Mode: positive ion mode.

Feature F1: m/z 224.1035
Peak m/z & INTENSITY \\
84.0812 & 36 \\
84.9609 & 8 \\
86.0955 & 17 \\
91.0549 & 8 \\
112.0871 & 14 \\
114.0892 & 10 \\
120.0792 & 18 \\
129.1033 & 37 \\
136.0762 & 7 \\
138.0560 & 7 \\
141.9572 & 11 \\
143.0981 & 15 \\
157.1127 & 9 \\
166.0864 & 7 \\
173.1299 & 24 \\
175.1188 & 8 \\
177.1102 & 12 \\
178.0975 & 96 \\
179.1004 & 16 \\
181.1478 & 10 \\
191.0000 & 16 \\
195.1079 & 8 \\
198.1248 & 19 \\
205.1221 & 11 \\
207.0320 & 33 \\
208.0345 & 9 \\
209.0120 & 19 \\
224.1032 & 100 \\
C10H14N3O3+; most likely C10H13N3O3 as [M+H]+. No structure assigned. Retention 52 s.

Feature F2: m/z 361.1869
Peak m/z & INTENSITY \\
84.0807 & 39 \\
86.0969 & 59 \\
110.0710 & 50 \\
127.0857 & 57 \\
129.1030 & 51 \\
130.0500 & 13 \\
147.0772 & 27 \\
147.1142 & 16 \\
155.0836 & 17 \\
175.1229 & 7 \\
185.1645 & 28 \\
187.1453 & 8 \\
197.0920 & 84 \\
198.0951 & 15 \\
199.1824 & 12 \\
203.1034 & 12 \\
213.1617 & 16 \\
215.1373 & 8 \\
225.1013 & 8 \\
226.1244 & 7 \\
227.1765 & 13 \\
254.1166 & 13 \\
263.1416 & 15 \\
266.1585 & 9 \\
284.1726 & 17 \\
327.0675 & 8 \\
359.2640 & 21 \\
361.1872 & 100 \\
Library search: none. Formula: undetermined. Small ions: 130.0500 C5H8NO3+, 129.1030 C6H13N2O+, 110.0710 C5H8N3+, 86.0969 C5H12N+, 84.0807 C5H10N+. Possible markers: 110.0710 (histidine immonium), 86.0969 (leucine or isoleucine immonium), 84.0807 (lysine or pipecolate immonium). Retention 53 s.

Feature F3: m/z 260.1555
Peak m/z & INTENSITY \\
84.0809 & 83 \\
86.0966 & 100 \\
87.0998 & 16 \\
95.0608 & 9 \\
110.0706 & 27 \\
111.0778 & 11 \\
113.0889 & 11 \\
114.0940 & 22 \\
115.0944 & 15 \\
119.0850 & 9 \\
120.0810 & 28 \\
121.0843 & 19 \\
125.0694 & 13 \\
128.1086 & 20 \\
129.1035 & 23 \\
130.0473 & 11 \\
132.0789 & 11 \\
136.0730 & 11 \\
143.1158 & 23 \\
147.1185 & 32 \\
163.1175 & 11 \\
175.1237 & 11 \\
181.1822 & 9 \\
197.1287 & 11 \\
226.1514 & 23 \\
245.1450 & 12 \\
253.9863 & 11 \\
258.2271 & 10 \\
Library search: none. Formula: undetermined. Small ions: 95.0608 C5H7N2+. Retention 53 s.

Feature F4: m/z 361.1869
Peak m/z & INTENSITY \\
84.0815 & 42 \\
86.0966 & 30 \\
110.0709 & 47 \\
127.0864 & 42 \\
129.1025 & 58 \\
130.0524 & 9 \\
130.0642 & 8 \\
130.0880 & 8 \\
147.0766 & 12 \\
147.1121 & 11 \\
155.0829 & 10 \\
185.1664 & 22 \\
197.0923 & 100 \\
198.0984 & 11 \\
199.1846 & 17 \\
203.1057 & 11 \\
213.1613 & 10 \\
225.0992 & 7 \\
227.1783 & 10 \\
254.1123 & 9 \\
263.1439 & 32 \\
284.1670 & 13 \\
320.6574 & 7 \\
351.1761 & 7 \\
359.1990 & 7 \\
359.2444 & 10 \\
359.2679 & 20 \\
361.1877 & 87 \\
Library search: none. Formula: undetermined. Small ions: 147.1121 C6H15N2O2+, 147.0766 C5H11N2O3+, 110.0709 C5H8N3+, 86.0966 C5H12N+, 84.0815 C5H10N+. Possible markers: 110.0709 (histidine immonium), 86.0966 (leucine or isoleucine immonium), 84.0815 (lysine or pipecolate immonium). Retention 54 s.

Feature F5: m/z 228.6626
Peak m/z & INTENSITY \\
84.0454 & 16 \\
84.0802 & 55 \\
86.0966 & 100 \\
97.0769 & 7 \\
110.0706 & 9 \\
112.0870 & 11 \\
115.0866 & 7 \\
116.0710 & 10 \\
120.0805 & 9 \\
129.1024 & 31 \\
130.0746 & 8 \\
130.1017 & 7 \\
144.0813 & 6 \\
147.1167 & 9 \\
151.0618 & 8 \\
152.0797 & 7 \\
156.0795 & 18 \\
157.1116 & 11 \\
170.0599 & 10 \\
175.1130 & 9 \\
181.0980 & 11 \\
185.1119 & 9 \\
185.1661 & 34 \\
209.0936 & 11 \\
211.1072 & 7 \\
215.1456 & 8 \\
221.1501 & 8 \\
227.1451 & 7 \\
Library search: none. Formula: undetermined. Retention 54 s.

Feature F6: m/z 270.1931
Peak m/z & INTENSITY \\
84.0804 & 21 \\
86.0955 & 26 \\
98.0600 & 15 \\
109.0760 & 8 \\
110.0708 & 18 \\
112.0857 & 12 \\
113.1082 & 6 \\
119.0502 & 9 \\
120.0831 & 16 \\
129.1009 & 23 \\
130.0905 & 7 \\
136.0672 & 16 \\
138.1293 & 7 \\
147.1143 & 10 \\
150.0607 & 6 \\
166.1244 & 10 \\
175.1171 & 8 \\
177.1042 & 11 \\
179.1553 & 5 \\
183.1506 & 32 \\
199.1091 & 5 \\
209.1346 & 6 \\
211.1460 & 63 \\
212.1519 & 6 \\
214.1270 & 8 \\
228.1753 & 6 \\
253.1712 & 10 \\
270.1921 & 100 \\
Ion formula C12H24N5O2+; adduct and structure open. This scan alone may not settle the call. Retention 54 s.

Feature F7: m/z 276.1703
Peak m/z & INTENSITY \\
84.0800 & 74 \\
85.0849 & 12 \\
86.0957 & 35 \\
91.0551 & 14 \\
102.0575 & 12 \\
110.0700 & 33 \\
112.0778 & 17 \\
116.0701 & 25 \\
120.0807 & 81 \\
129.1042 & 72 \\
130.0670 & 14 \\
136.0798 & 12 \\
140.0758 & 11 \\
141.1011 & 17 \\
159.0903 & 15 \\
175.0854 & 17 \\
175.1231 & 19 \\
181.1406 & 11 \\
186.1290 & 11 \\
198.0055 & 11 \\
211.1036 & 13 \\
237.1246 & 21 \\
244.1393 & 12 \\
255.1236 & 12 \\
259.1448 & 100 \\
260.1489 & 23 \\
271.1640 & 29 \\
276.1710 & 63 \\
Ion formula C15H22N3O2+; adduct and structure open. This scan alone may not settle the call. Retention 54 s.

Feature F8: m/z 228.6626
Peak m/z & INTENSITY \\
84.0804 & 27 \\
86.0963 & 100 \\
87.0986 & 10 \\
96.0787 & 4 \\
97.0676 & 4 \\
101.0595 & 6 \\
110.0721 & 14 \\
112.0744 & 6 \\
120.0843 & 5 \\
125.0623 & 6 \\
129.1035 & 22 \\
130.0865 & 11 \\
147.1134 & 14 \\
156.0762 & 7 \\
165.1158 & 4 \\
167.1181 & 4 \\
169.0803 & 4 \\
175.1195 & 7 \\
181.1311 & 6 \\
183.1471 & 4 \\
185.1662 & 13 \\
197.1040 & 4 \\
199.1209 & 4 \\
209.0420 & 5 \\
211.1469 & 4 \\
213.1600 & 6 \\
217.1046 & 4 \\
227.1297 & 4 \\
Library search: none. Formula: undetermined. Retention 55 s.

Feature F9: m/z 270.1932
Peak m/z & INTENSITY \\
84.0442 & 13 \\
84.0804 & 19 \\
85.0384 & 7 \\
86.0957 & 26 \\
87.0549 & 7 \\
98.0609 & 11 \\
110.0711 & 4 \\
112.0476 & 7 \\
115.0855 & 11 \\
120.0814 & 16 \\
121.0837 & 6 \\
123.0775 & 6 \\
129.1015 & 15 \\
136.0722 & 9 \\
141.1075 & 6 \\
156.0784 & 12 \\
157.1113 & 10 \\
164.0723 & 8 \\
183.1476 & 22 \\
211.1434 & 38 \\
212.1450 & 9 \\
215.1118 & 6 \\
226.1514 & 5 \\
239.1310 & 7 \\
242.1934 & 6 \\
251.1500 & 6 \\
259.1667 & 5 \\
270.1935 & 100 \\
C12H24N5O2+; most likely C12H23N5O2 as [M+H]+. No structure assigned. Class: Carboxylic acids and derivatives. This scan alone may not settle the call. Retention 55 s.
Candidates for C12H23N5O2 [M+H]+, with the chance of each: 0.15 cyclo(L-Leu-Arg), CC(C)CC1NC(=O)C(CCCNC(=N)N)NC1=O; 0.05 CCC(C)C1NC(=O)C(CCCNC(=N)N)NC1=O (in silico); 0.80 something else
Peaks: 84.0442 C4H6NO+; 84.0804 C5H10N+; 86.0957 C5H12N+; 87.0549 C3H7N2O+; 98.0609 C5H8NO+; 110.0711 C5H8N3+; 120.0814 C8H10N+; 270.1935 C12H24N5O2+ (precursor)

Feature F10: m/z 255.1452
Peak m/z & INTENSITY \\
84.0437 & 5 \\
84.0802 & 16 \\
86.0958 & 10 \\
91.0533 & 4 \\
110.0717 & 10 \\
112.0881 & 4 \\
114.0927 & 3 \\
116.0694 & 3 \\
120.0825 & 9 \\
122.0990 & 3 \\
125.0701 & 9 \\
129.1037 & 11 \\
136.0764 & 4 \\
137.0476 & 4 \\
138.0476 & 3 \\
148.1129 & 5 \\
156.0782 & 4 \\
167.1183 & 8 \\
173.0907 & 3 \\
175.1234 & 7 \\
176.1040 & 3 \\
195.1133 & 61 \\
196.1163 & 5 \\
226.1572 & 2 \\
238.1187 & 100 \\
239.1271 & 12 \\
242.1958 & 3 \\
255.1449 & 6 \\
Ion formula probably C11H19N4O3+. Retention 56 s.
Peaks: 84.0437 C4H6NO+; 84.0802 C5H10N+; 86.0958 C5H12N+; 110.0717 C5H8N3+; 148.1129 C10H14N+; 167.1183 C9H15N2O+; 195.1133 C10H15N2O2+; 238.1187 C11H16N3O3+; 239.1271 C11H17N3O3+•; 255.1449 C11H19N4O3+ (precursor)

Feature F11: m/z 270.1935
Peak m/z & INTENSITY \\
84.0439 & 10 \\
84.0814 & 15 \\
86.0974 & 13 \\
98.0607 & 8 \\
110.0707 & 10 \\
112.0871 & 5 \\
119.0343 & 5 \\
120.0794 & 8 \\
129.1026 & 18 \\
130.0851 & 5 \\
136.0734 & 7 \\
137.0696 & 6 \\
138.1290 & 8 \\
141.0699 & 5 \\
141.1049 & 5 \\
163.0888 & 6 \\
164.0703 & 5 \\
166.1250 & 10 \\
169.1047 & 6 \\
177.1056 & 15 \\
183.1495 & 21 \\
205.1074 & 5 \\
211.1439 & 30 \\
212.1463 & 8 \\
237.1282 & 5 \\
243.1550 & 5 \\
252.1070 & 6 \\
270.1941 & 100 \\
Ion formula C12H24N5O2+; adduct and structure open. This scan alone may not settle the call. Retention 56 s.

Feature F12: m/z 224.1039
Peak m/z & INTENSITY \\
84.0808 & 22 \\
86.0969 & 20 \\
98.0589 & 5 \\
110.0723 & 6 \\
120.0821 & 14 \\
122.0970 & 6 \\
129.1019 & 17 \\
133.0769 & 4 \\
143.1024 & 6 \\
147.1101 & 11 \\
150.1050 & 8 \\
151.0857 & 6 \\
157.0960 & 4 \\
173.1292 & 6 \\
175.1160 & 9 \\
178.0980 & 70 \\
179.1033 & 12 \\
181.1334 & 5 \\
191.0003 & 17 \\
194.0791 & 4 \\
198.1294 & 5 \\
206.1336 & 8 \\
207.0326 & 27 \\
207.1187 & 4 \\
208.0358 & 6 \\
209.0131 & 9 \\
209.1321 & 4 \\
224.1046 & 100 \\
C10H14N3O3+; most likely C10H13N3O3 as [M+H]+. No structure assigned. Retention 56 s.

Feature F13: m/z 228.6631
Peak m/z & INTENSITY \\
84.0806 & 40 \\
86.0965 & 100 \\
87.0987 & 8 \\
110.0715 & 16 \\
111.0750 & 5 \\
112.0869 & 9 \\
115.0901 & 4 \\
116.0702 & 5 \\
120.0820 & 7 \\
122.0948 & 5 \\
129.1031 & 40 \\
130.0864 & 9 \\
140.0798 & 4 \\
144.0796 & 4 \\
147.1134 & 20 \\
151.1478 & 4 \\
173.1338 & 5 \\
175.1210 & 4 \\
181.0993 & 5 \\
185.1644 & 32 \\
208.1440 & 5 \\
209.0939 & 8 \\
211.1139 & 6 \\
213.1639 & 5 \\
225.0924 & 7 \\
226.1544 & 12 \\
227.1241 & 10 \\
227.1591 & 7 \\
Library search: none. Formula: undetermined. Retention 57 s.

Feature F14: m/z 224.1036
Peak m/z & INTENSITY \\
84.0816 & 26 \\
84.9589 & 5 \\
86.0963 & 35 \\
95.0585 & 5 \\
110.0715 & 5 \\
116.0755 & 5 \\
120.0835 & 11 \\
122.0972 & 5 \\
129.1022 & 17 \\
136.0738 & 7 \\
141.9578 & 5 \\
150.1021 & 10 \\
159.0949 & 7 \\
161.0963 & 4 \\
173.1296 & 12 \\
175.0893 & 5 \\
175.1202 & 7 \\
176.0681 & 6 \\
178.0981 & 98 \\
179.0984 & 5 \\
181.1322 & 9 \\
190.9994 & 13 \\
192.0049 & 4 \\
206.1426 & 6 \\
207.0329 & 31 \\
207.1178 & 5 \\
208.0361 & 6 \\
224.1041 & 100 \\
C10H14N3O3+; most likely C10H13N3O3 as [M+H]+. No structure assigned. Retention 57 s.
Candidates for C10H13N3O3 [M+H]+, with the chance of each: 0.15 2-(but-2-enoylamino)-3-(1H-imidazol-5-yl)propanoic acid, CC=CC(=O)NC(Cc1cnc[nH]1)C(=O)O (in silico); 0.04 C=C(C)C(=O)NC(Cc1cnc[nH]1)C(=O)O; 0.81 something else
Peaks: 84.0816 C5H10N+; 110.0715 C5H8N3+; 122.0972 C8H12N+; 150.1021 C8H12N3+; 178.0981 C9H12N3O+; 224.1041 C10H14N3O3+ (precursor)

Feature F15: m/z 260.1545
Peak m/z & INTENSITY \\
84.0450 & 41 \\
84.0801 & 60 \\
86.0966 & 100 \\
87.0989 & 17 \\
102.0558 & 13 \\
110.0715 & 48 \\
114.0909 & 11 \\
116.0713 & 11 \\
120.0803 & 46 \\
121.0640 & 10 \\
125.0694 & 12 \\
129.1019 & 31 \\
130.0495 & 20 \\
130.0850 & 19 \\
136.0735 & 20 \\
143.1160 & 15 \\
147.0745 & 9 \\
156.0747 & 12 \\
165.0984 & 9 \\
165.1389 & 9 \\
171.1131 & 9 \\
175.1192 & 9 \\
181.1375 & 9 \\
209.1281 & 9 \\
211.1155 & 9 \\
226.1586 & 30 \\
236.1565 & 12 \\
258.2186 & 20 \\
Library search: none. Formula: undetermined. Small ions: 165.1389 C10H17N2+, 86.0966 C5H12N+, 84.0450 C4H6NO+. Possible markers: 86.0966 (leucine or isoleucine immonium), 84.0450 (glutamate or glutamine fragment). Retention 57 s.

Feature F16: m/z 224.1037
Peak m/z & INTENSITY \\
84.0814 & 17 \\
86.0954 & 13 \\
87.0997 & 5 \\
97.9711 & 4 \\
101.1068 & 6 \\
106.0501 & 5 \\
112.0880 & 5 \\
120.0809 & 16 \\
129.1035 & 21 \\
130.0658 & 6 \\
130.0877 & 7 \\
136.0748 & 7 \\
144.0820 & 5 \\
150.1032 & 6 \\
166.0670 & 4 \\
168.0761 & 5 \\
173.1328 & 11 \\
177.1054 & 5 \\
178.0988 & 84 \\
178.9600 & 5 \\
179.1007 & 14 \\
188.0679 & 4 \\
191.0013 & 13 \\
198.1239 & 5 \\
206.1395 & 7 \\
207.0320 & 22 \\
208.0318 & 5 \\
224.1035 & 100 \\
C10H14N3O3+; most likely C10H13N3O3 as [M+H]+. No structure assigned. Retention 57 s.
Candidates for C10H13N3O3 [M+H]+, with the chance of each: 0.15 2-(but-2-enoylamino)-3-(1H-imidazol-5-yl)propanoic acid, CC=CC(=O)NC(Cc1cnc[nH]1)C(=O)O (in silico); 0.04 C=C(C)C(=O)NC(Cc1cnc[nH]1)C(=O)O; 0.81 something else
Peaks: 84.0814 C5H10N+; 106.0501 C3H8NO3+; 112.0880 C5H10N3+; 120.0809 C8H10N+; 130.0658 C9H8N+; 150.1032 C8H12N3+; 168.0761 C7H10N3O2+; 178.0988 C9H12N3O+; 224.1035 C10H14N3O3+ (precursor)

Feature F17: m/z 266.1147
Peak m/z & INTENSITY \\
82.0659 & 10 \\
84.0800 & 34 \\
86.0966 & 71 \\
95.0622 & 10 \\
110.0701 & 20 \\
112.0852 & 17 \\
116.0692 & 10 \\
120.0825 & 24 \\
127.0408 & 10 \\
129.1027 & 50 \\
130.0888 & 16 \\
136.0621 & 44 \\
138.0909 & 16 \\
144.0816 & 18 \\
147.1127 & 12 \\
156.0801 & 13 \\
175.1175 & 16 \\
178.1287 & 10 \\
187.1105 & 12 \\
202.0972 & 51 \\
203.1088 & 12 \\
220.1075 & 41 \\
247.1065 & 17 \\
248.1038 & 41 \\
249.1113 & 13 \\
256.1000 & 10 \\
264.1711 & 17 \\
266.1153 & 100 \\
Ion formula probably C12H16N3O4+. Retention 58 s.
Candidates for C12H15N3O4 [M+H]+, with the chance of each: 0.19 O=C(O)C(Cc1cnc[nH]1)NCc1ccc(CO)o1; 0.81 something else
Peaks: 82.0659 C5H8N+; 84.0800 C5H10N+; 86.0966 C5H12N+; 129.1027 C6H13N2O+; 138.0909 C8H12NO+; 144.0816 C10H10N+; 156.0801 C11H10N+; 187.1105 C11H13N3+•; 202.0972 C11H12N3O+; 220.1075 C11H14N3O2+; 248.1038 C12H14N3O3+; 249.1113 C12H15N3O3+•; 266.1153 C12H16N3O4+ (precursor)

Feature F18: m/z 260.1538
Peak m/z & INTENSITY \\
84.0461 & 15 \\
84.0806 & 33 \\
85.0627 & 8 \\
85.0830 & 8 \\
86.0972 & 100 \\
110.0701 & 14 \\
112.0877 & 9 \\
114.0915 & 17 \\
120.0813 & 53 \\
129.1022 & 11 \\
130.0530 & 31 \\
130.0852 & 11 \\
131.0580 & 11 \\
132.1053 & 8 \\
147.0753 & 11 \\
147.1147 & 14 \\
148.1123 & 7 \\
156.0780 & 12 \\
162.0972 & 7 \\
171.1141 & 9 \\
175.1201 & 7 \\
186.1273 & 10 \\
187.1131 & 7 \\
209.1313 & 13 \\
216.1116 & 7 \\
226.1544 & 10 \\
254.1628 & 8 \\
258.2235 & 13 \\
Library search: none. Formula: undetermined. Small ions: 86.0972 C5H12N+, 84.0806 C5H10N+. Possible markers: 86.0972 (leucine or isoleucine immonium), 84.0806 (lysine or pipecolate immonium). Retention 58 s.

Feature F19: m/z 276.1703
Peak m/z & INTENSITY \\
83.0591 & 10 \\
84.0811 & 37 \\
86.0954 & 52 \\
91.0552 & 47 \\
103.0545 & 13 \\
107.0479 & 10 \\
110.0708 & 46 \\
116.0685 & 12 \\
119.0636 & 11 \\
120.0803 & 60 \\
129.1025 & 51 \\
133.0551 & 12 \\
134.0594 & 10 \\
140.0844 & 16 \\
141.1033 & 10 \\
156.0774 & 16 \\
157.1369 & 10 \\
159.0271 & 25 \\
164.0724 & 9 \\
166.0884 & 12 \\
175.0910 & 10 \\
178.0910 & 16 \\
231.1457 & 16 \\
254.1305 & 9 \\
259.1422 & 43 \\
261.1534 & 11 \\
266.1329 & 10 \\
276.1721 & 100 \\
Ion formula probably C15H22N3O2+. Retention 58 s.
Candidates for C15H21N3O2 [M+H]+, with the chance of each: 0.11 CC1(C(N)=O)CCCN1C(=O)CNCc1ccccc1 (in silico); 0.07 3-(4-aminobutyl)-6-benzylpiperazine-2,5-dione, NCCCCC1NC(=O)C(Cc2ccccc2)NC1=O; 0.82 something else
Peaks: 84.0811 C5H10N+; 91.0552 C7H7+; 103.0545 C8H7+; 107.0479 C5H5N3+•; 110.0708 C5H8N3+; 120.0803 C8H10N+; 129.1025 C6H13N2O+; 134.0594 C8H8NO+; 141.1033 C7H13N2O+; 156.0774 C6H10N3O2+; 276.1721 C15H22N3O2+ (precursor)

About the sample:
Organism: Eggerthella lenta
Instrument: maXis
Preparation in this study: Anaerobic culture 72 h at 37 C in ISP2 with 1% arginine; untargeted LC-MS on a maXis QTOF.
Strain: DSM2243UCSF
Method: maXis
Medium: ISP2 with 1% arginine
Time: 72 h
Setting: anaerobic, 37 C
Data set: UCSF E lenta cultures of 30 isolates
